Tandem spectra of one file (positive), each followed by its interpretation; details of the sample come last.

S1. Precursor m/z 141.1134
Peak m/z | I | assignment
141.1134 | 100 | C6H13N4+ precursor
118.9675 | 6 | 
116.9719 | 6 | 
113.0902 | 1 | 
112.0869 | 49 | C5H10N3+ (loss of CH3N)
101.0710 | 1 | 
99.0916 | 5 | C5H11N2+ (loss of CH2N2)
98.0965 | 4 | 
98.0713 | 22 | C4H8N3+ (loss of C2H5N)
85.0761 | 31 | C4H9N2+ (loss of C2H4N2)
82.0653 | 1 | 
74.0966 | 10 | C4H12N+ (loss of C2HN3)
71.0607 | 6 | C3H7N2+ (loss of C3H6N2)
69.0450 | 3 | C3H5N2+ (loss of C3H8N2)
60.0448 | 1 | 
59.0608 | 6 | C2H7N2+ (loss of C4H6N2)
58.0655 | 8 | C3H8N+ (loss of C3H5N3)
Interpretation: Ion C6H13N4+, likely [M+H]+ of C6H12N4; structure open. Class: Diazinanes. tR 568 s.
Possible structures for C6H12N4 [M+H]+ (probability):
  Methenamine, C1N2CN3CN1CN(C2)C3 0.30
  1,3,5,7-tetrazatricyclo[5.1.1.13,5]decane, C1N2CN1CN1CN(C1)C2 0.17
  1,3,6,8-tetrazatricyclo[4.3.1.03,8]decane, C1CN2CN3CN1CN2C3 0.06
  2-imidazolidin-2-ylideneimidazolidine, C1CNC(=C2NCCN2)N1 0.04
  none of these 0.43

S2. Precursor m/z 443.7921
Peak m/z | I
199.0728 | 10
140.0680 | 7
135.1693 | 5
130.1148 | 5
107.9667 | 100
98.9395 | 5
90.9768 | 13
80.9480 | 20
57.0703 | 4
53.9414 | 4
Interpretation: Likely inorganic or metal-containing ion. tR 557 s.

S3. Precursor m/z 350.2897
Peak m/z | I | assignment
151.0968 | 88 | C6H15O4+
139.0972 | 7 | 
133.0860 | 13 | 
90.9767 | 14 | 
89.0597 | 92 | 
85.1013 | 14 | C6H13+
80.9476 | 7 | 
73.0286 | 100 | C3H5O2+
71.0857 | 27 | C5H11+
67.9826 | 5 | 
57.0703 | 43 | C4H9+
Interpretation: Ion C18H40NO5+, likely [M+NH4]+ of C18H36O5; structure open. tR 443 s.
Possible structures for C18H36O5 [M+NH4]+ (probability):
  CCCCCCCCCCCOCCOCCOCCOC=O (in silico) 0.19
  none of these 0.81

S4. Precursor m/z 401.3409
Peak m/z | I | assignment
337.3117 | 3 | 
283.2638 | 3 | 
191.1061 | 11 | C12H15O2+
184.8893 | 5 | 
177.0909 | 18 | C11H13O2+
163.0756 | 7 | C10H11O2+
151.0753 | 6 | C9H11O2+
138.0631 | 3 | 
137.0597 | 100 | C8H9O2+
111.1167 | 6 | C8H15+
109.1017 | 2 | 
95.0856 | 7 | C7H11+
83.0856 | 4 | 
81.0700 | 3 | 
80.9481 | 6 | 
71.0860 | 2 | 
69.0704 | 3 | 
57.0704 | 8 | C4H9+
Interpretation: Ion formula probably C27H45O2+. tR 486 s.
Possible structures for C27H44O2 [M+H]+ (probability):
  2,8-dimethyl-2-(4,8,12-trimethyltridecyl)chromen-6-ol, Cc1cc(O)cc2c1OC(C)(CCCC(C)CCCC(C)CCCC(C)C)C=C2 0.30
  none of these 0.70

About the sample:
Source: Mus musculus
MS platform: Q Exactive
Preparation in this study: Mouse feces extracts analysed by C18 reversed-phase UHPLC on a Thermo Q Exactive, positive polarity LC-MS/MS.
This injection: genotype: wild type; material: feces; medium: high-fat diet
Dataset: SEED - Fpr1
Tags: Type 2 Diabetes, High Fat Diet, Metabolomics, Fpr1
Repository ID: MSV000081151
